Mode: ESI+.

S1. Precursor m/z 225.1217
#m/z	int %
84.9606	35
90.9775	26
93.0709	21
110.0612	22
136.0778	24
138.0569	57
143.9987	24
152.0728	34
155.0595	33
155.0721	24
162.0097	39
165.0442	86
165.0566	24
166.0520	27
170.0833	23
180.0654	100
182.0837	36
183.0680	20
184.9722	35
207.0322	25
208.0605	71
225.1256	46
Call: Tentative composition C9H18N2NaO3+. Another ion of the same compound would help confirm this. Much of the strong signal is not assigned to this ion. Elutes at 0.8 min.

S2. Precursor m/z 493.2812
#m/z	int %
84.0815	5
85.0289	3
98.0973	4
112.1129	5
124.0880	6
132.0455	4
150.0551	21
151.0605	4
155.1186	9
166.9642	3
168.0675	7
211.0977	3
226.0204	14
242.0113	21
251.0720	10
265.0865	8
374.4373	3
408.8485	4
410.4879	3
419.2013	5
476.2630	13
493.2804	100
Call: Tentative composition C28H37N4O4+. A better scan would help confirm this. Elutes at 0.8 min.
Annotated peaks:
  493.2804 = C28H37N4O4+ (precursor)
  265.0865 = C17H13O3+
  168.0675 = C11H8N2+•
  155.1186 = C8H15N2O+
  150.0551 = C8H8NO2+
  112.1129 = C7H14N+
  98.0973 = C6H12N+
  85.0289 = C4H5O2+
  84.0815 = C5H10N+
Candidates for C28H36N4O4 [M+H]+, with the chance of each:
  O=C1C2c3cc(ccc3OC2c2ccc(O)cc2)C2CC(O)=NCCCN1CCCCNCCCN2: 0.22
  O=C1CC2NCCCNCCCCN(CCCN1)C(=O)C=Cc1ccc(O)c(c1)Oc1ccc2cc1: 0.03
  O=C1CC2NCCCNCCCCN(CCCN1)C(=O)C1c3c(cccc32)OC1c1ccc(O)cc1: 0.03
  other: 0.72

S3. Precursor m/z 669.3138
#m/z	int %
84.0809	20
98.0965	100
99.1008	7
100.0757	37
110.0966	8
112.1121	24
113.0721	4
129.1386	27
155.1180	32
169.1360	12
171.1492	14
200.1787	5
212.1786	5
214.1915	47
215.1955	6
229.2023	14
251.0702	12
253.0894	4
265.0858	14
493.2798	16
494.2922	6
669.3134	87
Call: C34H45N4O10+; most likely C34H44N4O10 as [M+H]+. No structure assigned. Elutes at 0.8 min.
Annotated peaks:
  669.3134 = C34H45N4O10+ (precursor)
  494.2922 = C30H40NO5+
  265.0858 = C17H13O3+
  251.0702 = C16H11O3+
  229.2023 = C11H25N4O+
  214.1915 = C11H24N3O+
  171.1492 = C9H19N2O+
  155.1180 = C8H15N2O+
  129.1386 = C7H17N2+
  112.1121 = C7H14N+
  110.0966 = C7H12N+
  100.0757 = C5H10NO+
  98.0965 = C6H12N+
  84.0809 = C5H10N+

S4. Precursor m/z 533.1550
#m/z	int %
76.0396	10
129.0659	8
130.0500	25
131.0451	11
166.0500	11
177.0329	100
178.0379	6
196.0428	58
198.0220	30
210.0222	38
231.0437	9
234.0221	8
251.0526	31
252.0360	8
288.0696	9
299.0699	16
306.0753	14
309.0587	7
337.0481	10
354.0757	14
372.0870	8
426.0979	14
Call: C20H29N4O11S+; most likely C20H28N4O11S as [M+H]+. No structure assigned. Likely class: Carboxylic acids and derivatives. Elutes at 0.8 min.
Annotated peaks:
  426.0979 = C17H20N3O8S+
  372.0870 = C14H18N3O7S+
  354.0757 = C14H16N3O6S+
  337.0481 = C14H13N2O6S+
  299.0699 = C12H15N2O5S+
  288.0696 = C15H14NO3S+
  252.0360 = C7H10NO9+
  234.0221 = C11H8NO3S+
  210.0222 = C9H8NO3S+
  198.0220 = C8H8NO3S+
  196.0428 = C9H10NO2S+
  166.0500 = C8H8NO3+
  131.0451 = C4H7N2O3+
  130.0500 = C5H8NO3+
  129.0659 = C5H9N2O2+
  76.0396 = C2H6NO2+

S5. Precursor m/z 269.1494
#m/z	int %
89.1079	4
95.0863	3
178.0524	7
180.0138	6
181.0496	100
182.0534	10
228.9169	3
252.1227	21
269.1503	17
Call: Tentative composition C13H21N2O4+. Another ion of the same compound would help confirm this. Elutes at 0.8 min.
Annotated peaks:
  269.1503 = C13H21N2O4+ (precursor)
  252.1227 = C13H18NO4+ (loss of NH3)
  181.0496 = C9H9O4+ (loss of C4H12N2)

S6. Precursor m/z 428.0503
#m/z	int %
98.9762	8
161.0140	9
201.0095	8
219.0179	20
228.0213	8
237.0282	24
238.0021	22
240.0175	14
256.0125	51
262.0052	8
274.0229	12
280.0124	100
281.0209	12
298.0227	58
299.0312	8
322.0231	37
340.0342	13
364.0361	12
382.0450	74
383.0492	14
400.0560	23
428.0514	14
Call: Likely metal adduct ion. Elutes at 0.8 min.

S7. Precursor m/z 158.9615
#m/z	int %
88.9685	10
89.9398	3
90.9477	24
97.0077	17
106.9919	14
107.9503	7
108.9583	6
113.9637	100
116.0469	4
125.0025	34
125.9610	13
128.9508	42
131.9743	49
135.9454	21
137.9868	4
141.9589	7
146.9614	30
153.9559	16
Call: Likely inorganic or metal-containing ion. Elutes at 0.8 min.

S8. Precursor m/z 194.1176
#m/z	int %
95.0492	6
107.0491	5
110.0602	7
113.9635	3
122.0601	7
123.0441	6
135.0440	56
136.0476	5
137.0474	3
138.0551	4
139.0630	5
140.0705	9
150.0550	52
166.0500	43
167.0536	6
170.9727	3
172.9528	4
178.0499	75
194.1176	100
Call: Composition C11H16NO2+; not identified further. A better scan would help confirm this. Elutes at 0.9 min.

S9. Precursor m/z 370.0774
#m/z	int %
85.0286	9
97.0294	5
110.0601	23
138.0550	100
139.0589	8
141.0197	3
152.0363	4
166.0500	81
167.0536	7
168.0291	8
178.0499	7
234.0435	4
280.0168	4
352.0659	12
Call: C15H16NO10+; most likely C15H15NO10 as [M+H]+. No structure assigned. Elutes at 0.9 min.
Annotated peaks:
  352.0659 = C15H14NO9+ (loss of H2O)
  178.0499 = C9H8NO3+
  168.0291 = C7H6NO4+
  166.0500 = C8H8NO3+
  138.0550 = C7H8NO2+
  110.0601 = C6H8NO+
  97.0294 = C5H5O2+
  85.0286 = C4H5O2+

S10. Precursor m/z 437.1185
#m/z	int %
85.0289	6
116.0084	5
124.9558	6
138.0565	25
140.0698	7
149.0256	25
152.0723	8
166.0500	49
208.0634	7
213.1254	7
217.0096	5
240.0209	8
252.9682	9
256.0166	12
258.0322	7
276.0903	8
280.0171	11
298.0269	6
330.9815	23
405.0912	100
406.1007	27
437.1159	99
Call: Neutral losses: CH4O to 405.0912. Small ions: 85.0289 C4H5O2+. Elutes at 0.9 min.

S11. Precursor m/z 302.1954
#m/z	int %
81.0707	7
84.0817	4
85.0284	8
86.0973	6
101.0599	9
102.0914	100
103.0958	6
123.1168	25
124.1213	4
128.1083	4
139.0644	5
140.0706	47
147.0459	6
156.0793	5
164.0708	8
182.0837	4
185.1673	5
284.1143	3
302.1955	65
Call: Tentatively CC1(C)CC(OC(=O)CCC(=O)O)CC(C)(C)N1CCO (C15H27NO5, [M+H]+). Elutes at 0.9 min.
Annotated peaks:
  302.1955 = C15H28NO5+ (precursor)
  164.0708 = C9H10NO2+
  140.0706 = C7H10NO2+
  123.1168 = C9H15+
  102.0914 = C5H12NO+
  101.0599 = C5H9O2+
  86.0973 = C5H12N+
  85.0284 = C4H5O2+
  84.0817 = C5H10N+
  81.0707 = C6H9+
Candidates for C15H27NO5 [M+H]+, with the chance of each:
  CC1(C)CC(OC(=O)CCC(=O)O)CC(C)(C)N1CCO: 0.58
  CC1(C)CC(O)CC(C)(C)N1CCOC(=O)CCC(=O)O: 0.05
  CCON1C(C)(C)CC(OC(=O)CCC(=O)O)CC1(C)C: 0.04
  CC(O)N1C(C)(C)CC(OC(=O)CCC(=O)O)CC1(C)C: 0.03
  other: 0.30

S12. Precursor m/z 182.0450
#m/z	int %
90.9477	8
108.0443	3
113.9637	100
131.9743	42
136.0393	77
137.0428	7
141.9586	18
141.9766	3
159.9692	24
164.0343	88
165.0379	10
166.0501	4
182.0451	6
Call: Composition C8H8NO4+; not identified further. Much of the strong signal is not assigned to this ion. Elutes at 0.9 min.

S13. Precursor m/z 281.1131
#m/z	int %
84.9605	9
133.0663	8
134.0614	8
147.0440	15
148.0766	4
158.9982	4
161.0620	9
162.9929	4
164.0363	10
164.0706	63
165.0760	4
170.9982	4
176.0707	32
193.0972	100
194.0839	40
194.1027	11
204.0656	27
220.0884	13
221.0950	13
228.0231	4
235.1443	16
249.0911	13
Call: Tentative composition C13H17N2O5+. Elutes at 0.9 min.
Annotated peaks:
  204.0656 = C11H10NO3+ (loss of C2H7NO2)
  193.0972 = C10H13N2O2+ (loss of C3H4O3)
  176.0707 = C10H10NO2+
  164.0706 = C9H10NO2+
  148.0766 = C9H10NO+
  147.0440 = C9H7O2+

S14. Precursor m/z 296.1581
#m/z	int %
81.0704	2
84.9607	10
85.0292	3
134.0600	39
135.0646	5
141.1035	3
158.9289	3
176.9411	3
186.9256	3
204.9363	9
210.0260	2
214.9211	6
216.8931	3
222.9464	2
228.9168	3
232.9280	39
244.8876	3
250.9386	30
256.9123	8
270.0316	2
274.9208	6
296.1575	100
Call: Composition C12H23N3NaO4+; not identified further. Another ion of the same compound would help confirm this. Elutes at 0.9 min.

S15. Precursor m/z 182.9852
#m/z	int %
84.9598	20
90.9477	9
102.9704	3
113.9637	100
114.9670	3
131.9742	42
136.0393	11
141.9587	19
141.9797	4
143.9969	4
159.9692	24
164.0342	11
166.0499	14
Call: Likely inorganic or metal-containing ion. Elutes at 0.9 min.

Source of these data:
Species: Zea mays
Instrument: Q-Exactive
Preparation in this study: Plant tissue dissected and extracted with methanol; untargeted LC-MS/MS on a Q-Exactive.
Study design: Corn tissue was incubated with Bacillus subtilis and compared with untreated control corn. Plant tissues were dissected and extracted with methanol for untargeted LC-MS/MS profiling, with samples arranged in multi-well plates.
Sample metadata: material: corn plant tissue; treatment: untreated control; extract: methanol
Data set: Corn-Bacillus Interaction V
MassIVE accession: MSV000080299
